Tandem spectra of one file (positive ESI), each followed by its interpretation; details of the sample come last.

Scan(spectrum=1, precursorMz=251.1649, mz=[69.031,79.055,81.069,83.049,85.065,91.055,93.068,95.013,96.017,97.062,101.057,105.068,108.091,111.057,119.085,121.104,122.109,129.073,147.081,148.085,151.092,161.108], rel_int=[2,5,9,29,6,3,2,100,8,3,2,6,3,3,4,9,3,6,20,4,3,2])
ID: Tentatively Myoporone, CC(C)CC(=O)CC(C)CCC(=O)c1ccoc1 or a related isomer (C15H22O3, [M+H]+). It comes off at 23.3 min.
Ranked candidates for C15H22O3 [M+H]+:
- Myoporone, CC(C)CC(=O)CC(C)CCC(=O)c1ccoc1 (30%)
- 1-(furan-3-yl)-5-hydroxy-4,8-dimethylnon-7-en-1-one, CC(C)=CCC(O)C(C)CCC(=O)c1ccoc1 (7%)
- CC(C)CC(=O)C1C(C)CCC1(O)c1ccoc1 (5%)
- CC(C)CC1(O)CC(C)CC1C(=O)c1ccoc1 (5%)
- other (53%)
Peak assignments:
- 79.055: C6H7+ loss of C9H16O3
- 81.069: C6H9+ loss of C9H14O3
- 83.049: C5H7O+ loss of C10H16O2
- 85.065: C5H9O+ loss of C10H14O2
- 95.013: C5H3O2+ loss of C10H20O
- 105.068: C8H9+ loss of C7H14O3
- 119.085: C9H11+ loss of C6H12O3

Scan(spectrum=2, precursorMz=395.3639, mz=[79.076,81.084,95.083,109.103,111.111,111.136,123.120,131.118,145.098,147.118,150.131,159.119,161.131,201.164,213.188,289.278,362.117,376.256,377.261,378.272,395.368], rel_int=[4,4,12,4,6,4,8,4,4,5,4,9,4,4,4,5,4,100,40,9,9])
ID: Tentative composition C29H47+. This scan alone may not settle the call. Much of the strong signal is not assigned to this ion. It comes off at 23.9 min.

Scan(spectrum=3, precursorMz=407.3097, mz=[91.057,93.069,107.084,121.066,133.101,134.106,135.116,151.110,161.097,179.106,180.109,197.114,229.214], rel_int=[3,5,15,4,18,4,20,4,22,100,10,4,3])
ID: Ion C25H43O4+, likely [M+H]+ of C25H42O4; structure open. This scan alone may not settle the call. It comes off at 23.2 min.
Ranked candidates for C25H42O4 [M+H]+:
- CCCCCCCCCCCCCC(=O)OC1CC(C)(C)C2=CC(=O)OC2(C)C1 (in silico) (17%)
- other (83%)
Peak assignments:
- 93.069: C7H9+
- 107.084: C8H11+
- 133.101: C10H13+
- 135.116: C10H15+
- 151.110: C10H15O+
- 161.097: C11H13O+
- 179.106: C11H15O2+

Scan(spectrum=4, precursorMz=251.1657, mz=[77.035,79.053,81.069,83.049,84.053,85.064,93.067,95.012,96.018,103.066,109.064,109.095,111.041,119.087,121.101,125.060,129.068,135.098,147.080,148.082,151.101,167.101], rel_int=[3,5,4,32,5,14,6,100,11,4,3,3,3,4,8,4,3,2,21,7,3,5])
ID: Tentatively Myoporone, CC(C)CC(=O)CC(C)CCC(=O)c1ccoc1 or a related isomer (C15H22O3, [M+H]+). It comes off at 24.0 min.
Ranked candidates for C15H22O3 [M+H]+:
- Myoporone, CC(C)CC(=O)CC(C)CCC(=O)c1ccoc1 (30%)
- 1-(furan-3-yl)-5-hydroxy-4,8-dimethylnon-7-en-1-one, CC(C)=CCC(O)C(C)CCC(=O)c1ccoc1 (7%)
- CC(C)CC(=O)C1C(C)CCC1(O)c1ccoc1 (5%)
- CC(C)CC1(O)CC(C)CC1C(=O)c1ccoc1 (5%)
- other (53%)
Peak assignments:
- 79.053: C6H7+ loss of C9H16O3
- 83.049: C5H7O+ loss of C10H16O2
- 85.064: C5H9O+ loss of C10H14O2
- 95.012: C5H3O2+ loss of C10H20O

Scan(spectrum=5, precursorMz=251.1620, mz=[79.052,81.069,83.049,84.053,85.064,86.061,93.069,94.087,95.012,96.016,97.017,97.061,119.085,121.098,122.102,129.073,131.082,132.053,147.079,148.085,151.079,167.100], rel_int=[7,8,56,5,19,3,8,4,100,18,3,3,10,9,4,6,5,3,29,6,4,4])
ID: Ion C15H23O3+, likely [M+H]+ of C15H22O3; structure open. This scan alone may not settle the call. It comes off at 23.6 min.
Ranked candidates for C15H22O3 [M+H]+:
- Myoporone, CC(C)CC(=O)CC(C)CCC(=O)c1ccoc1 (39%)
- 1-(furan-3-yl)-5-hydroxy-4,8-dimethylnon-7-en-1-one, CC(C)=CCC(O)C(C)CCC(=O)c1ccoc1 (5%)
- CC(C)CC(=O)C1C(C)CCC1(O)c1ccoc1 (4%)
- CC(C)CC1(O)CC(C)CC1C(=O)c1ccoc1 (4%)
- other (48%)
Peak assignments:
- 79.052: C6H7+ loss of C9H16O3
- 81.069: C6H9+ loss of C9H14O3
- 83.049: C5H7O+ loss of C10H16O2
- 85.064: C5H9O+ loss of C10H14O2
- 93.069: C7H9+ loss of C8H14O3
- 95.012: C5H3O2+ loss of C10H20O
- 119.085: C9H11+ loss of C6H12O3

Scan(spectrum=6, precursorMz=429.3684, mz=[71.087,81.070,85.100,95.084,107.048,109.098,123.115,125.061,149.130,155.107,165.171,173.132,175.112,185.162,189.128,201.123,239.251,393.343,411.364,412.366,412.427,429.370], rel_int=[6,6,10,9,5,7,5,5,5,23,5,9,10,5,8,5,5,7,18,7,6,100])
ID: Tentative composition C29H49O2+. This scan alone may not settle the call. It comes off at 24.4 min.
Peak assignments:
- 71.087: C5H11+
- 81.070: C6H9+
- 85.100: C6H13+
- 95.084: C7H11+
- 107.048: C7H7O+
- 123.115: C9H15+
- 125.061: C7H9O2+
- 155.107: C9H15O2+
- 173.132: C13H17+
- 175.112: C12H15O+
- 189.128: C13H17O+
- 411.364: C29H47O+ loss of H2O
- 429.370: precursor

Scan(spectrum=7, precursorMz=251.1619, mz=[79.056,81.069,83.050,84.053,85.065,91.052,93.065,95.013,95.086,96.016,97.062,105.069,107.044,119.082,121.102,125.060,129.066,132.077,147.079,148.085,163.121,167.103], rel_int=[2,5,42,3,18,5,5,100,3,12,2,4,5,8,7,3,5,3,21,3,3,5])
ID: Tentatively Myoporone, CC(C)CC(=O)CC(C)CCC(=O)c1ccoc1 or a related isomer (C15H22O3, [M+H]+). It comes off at 22.9 min.
Ranked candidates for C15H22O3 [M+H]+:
- Myoporone, CC(C)CC(=O)CC(C)CCC(=O)c1ccoc1 (30%)
- 1-(furan-3-yl)-5-hydroxy-4,8-dimethylnon-7-en-1-one, CC(C)=CCC(O)C(C)CCC(=O)c1ccoc1 (7%)
- CC(C)CC(=O)C1C(C)CCC1(O)c1ccoc1 (5%)
- CC(C)CC1(O)CC(C)CC1C(=O)c1ccoc1 (5%)
- other (53%)
Peak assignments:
- 81.069: C6H9+ loss of C9H14O3
- 83.050: C5H7O+ loss of C10H16O2
- 85.065: C5H9O+ loss of C10H14O2
- 91.052: C7H7+ loss of C8H16O3
- 95.013: C5H3O2+ loss of C10H20O
- 105.069: C8H9+ loss of C7H14O3

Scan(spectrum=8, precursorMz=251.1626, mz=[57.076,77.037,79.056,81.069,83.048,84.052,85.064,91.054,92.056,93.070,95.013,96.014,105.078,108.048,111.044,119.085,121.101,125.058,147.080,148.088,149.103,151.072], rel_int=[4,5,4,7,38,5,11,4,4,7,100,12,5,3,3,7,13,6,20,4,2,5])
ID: Ion C15H23O3+, likely [M+H]+ of C15H22O3; structure open. This scan alone may not settle the call. It comes off at 23.1 min.
Ranked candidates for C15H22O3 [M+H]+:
- Myoporone, CC(C)CC(=O)CC(C)CCC(=O)c1ccoc1 (44%)
- 1-(furan-3-yl)-5-hydroxy-4,8-dimethylnon-7-en-1-one, CC(C)=CCC(O)C(C)CCC(=O)c1ccoc1 (6%)
- CC(C)CC(=O)C1C(C)CCC1(O)c1ccoc1 (5%)
- CC(C)CC1(O)CC(C)CC1C(=O)c1ccoc1 (4%)
- other (41%)
Peak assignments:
- 77.037: C6H5+ loss of C9H18O3
- 81.069: C6H9+ loss of C9H14O3
- 83.048: C5H7O+ loss of C10H16O2
- 85.064: C5H9O+ loss of C10H14O2
- 93.070: C7H9+ loss of C8H14O3
- 95.013: C5H3O2+ loss of C10H20O
- 119.085: C9H11+ loss of C6H12O3
- 125.058: C7H9O2+ loss of C8H14O

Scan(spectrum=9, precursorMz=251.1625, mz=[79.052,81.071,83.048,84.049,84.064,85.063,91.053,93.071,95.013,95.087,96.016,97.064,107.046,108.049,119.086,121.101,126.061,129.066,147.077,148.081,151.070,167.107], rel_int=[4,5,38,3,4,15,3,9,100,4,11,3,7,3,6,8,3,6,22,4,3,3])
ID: Tentatively Myoporone, CC(C)CC(=O)CC(C)CCC(=O)c1ccoc1 or a related isomer (C15H22O3, [M+H]+). It comes off at 23.8 min.
Ranked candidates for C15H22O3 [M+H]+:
- Myoporone, CC(C)CC(=O)CC(C)CCC(=O)c1ccoc1 (30%)
- 1-(furan-3-yl)-5-hydroxy-4,8-dimethylnon-7-en-1-one, CC(C)=CCC(O)C(C)CCC(=O)c1ccoc1 (7%)
- CC(C)CC(=O)C1C(C)CCC1(O)c1ccoc1 (5%)
- CC(C)CC1(O)CC(C)CC1C(=O)c1ccoc1 (5%)
- other (53%)
Peak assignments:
- 81.071: C6H9+ loss of C9H14O3
- 83.048: C5H7O+ loss of C10H16O2
- 85.063: C5H9O+ loss of C10H14O2
- 93.071: C7H9+ loss of C8H14O3
- 95.013: C5H3O2+ loss of C10H20O
- 119.086: C9H11+ loss of C6H12O3

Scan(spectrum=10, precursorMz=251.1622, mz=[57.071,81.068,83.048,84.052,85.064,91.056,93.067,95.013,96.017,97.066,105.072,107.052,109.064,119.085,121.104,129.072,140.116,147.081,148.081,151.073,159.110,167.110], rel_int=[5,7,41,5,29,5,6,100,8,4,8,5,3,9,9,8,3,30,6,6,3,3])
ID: Ion C15H23O3+, likely [M+H]+ of C15H22O3; structure open. This scan alone may not settle the call. It comes off at 23.8 min.
Ranked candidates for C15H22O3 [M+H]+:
- Myoporone, CC(C)CC(=O)CC(C)CCC(=O)c1ccoc1 (44%)
- 1-(furan-3-yl)-5-hydroxy-4,8-dimethylnon-7-en-1-one, CC(C)=CCC(O)C(C)CCC(=O)c1ccoc1 (6%)
- CC(C)CC(=O)C1C(C)CCC1(O)c1ccoc1 (5%)
- CC(C)CC1(O)CC(C)CC1C(=O)c1ccoc1 (4%)
- other (41%)
Peak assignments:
- 57.071: C4H9+ loss of C11H14O3
- 83.048: C5H7O+ loss of C10H16O2
- 85.064: C5H9O+ loss of C10H14O2
- 95.013: C5H3O2+ loss of C10H20O
- 119.085: C9H11+ loss of C6H12O3

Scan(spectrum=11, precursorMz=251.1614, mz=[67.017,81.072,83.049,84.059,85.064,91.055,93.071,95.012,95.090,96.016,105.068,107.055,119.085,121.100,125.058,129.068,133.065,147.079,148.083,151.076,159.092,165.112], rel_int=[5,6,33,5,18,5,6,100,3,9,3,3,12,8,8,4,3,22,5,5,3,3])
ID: Tentatively Myoporone, CC(C)CC(=O)CC(C)CCC(=O)c1ccoc1 or a related isomer (C15H22O3, [M+H]+). It comes off at 23.7 min.
Ranked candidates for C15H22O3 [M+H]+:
- Myoporone, CC(C)CC(=O)CC(C)CCC(=O)c1ccoc1 (30%)
- 1-(furan-3-yl)-5-hydroxy-4,8-dimethylnon-7-en-1-one, CC(C)=CCC(O)C(C)CCC(=O)c1ccoc1 (7%)
- CC(C)CC(=O)C1C(C)CCC1(O)c1ccoc1 (5%)
- CC(C)CC1(O)CC(C)CC1C(=O)c1ccoc1 (5%)
- other (53%)
Peak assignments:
- 67.017: C4H3O+ loss of C11H20O2
- 83.049: C5H7O+ loss of C10H16O2
- 85.064: C5H9O+ loss of C10H14O2
- 91.055: C7H7+ loss of C8H16O3
- 93.071: C7H9+ loss of C8H14O3
- 95.012: C5H3O2+ loss of C10H20O
- 119.085: C9H11+ loss of C6H12O3
- 125.058: C7H9O2+ loss of C8H14O
- 151.076: C9H11O2+ loss of C6H12O

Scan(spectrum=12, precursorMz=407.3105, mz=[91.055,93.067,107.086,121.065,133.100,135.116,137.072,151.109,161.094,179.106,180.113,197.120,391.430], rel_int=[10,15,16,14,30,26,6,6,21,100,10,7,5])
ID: Ion C25H43O4+, likely [M+H]+ of C25H42O4; structure open. This scan alone may not settle the call. It comes off at 23.2 min.
Ranked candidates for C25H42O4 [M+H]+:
- CCCCCCCCCCCCCC(=O)OC1CC(C)(C)C2=CC(=O)OC2(C)C1 (in silico) (17%)
- other (83%)
Peak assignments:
- 91.055: C7H7+
- 107.086: C8H11+
- 121.065: C8H9O+
- 133.100: C10H13+
- 135.116: C10H15+
- 161.094: C11H13O+
- 179.106: C11H15O2+

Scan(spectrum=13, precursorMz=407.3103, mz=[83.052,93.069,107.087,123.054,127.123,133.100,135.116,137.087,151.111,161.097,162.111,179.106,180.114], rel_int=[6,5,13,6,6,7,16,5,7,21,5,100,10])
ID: Ion C25H43O4+, likely [M+H]+ of C25H42O4; structure open. This scan alone may not settle the call. It comes off at 23.2 min.
Ranked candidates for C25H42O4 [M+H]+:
- CCCCCCCCCCCCCC(=O)OC1CC(C)(C)C2=CC(=O)OC2(C)C1 (in silico) (17%)
- other (83%)
Peak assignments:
- 93.069: C7H9+
- 107.087: C8H11+
- 133.100: C10H13+
- 135.116: C10H15+
- 151.111: C10H15O+
- 161.097: C11H13O+
- 179.106: C11H15O2+

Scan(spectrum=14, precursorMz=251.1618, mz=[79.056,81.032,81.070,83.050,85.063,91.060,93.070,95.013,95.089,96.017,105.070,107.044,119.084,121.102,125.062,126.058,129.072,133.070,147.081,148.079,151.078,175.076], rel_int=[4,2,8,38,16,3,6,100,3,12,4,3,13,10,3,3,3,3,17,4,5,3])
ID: Ion C15H23O3+, likely [M+H]+ of C15H22O3; structure open. This scan alone may not settle the call. It comes off at 22.9 min.
Ranked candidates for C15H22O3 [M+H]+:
- Myoporone, CC(C)CC(=O)CC(C)CCC(=O)c1ccoc1 (44%)
- 1-(furan-3-yl)-5-hydroxy-4,8-dimethylnon-7-en-1-one, CC(C)=CCC(O)C(C)CCC(=O)c1ccoc1 (6%)
- CC(C)CC(=O)C1C(C)CCC1(O)c1ccoc1 (5%)
- CC(C)CC1(O)CC(C)CC1C(=O)c1ccoc1 (4%)
- other (41%)
Peak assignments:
- 81.070: C6H9+ loss of C9H14O3
- 83.050: C5H7O+ loss of C10H16O2
- 85.063: C5H9O+ loss of C10H14O2
- 93.070: C7H9+ loss of C8H14O3
- 95.013: C5H3O2+ loss of C10H20O
- 105.070: C8H9+ loss of C7H14O3
- 119.084: C9H11+ loss of C6H12O3

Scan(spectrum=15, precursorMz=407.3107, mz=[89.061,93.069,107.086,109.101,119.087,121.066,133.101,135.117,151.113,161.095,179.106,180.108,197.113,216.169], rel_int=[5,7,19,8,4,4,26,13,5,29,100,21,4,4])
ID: Ion C25H43O4+, likely [M+H]+ of C25H42O4; structure open. This scan alone may not settle the call. It comes off at 23.3 min.
Ranked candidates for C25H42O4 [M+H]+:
- CCCCCCCCCCCCCC(=O)OC1CC(C)(C)C2=CC(=O)OC2(C)C1 (in silico) (17%)
- other (83%)
Peak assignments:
- 93.069: C7H9+
- 107.086: C8H11+
- 109.101: C8H13+
- 133.101: C10H13+
- 135.117: C10H15+
- 151.113: C10H15O+
- 161.095: C11H13O+
- 179.106: C11H15O2+

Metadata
Organism: Eremophila buirchellii
Acquired on: micrOTOF-Q II
Setting: eremean
Phylogenetic clade: h10
Material: leaf extract
Study: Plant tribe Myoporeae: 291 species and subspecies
